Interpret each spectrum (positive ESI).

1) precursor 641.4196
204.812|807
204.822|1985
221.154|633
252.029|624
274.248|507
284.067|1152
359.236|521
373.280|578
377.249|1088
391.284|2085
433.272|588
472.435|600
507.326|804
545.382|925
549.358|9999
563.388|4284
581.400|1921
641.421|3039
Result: Assigned ions: 563.388 C40H51O2+, 549.358 C35H49O5+, 391.284 C24H39O4+. Ion formula probably C42H57O5+. (p = 0.51). tR 827 s.

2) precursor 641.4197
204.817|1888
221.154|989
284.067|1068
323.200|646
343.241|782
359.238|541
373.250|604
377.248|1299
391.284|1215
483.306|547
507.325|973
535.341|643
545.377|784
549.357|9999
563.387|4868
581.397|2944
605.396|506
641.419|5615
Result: Ion formula probably C42H57O5+. (p = 0.51). tR 857 s.

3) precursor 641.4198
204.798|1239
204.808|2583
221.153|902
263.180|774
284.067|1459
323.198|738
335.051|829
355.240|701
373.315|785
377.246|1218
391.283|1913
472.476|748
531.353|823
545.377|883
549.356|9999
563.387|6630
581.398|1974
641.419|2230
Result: Main product ions: 563.387 C40H51O2+, 549.356 C35H49O5+. Ion formula probably C42H57O5+. (p = 0.51). tR 967 s.

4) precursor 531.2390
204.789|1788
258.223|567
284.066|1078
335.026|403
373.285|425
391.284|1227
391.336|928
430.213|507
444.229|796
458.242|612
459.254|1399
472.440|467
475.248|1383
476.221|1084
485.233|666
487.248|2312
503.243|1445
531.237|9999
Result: Mass differences fit CO to 503.243, CH2O2 to 485.233. tR 1511 s.

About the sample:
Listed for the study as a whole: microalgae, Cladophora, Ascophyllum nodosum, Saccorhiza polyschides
Acquired on: LTQ Orbitrap
Preparation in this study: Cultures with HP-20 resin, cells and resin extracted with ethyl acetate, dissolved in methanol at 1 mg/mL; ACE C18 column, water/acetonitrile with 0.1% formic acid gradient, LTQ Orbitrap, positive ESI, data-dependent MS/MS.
Strain: CCAP 941-6
Material: microalgal culture extract
Extract: ethyl acetate
Project: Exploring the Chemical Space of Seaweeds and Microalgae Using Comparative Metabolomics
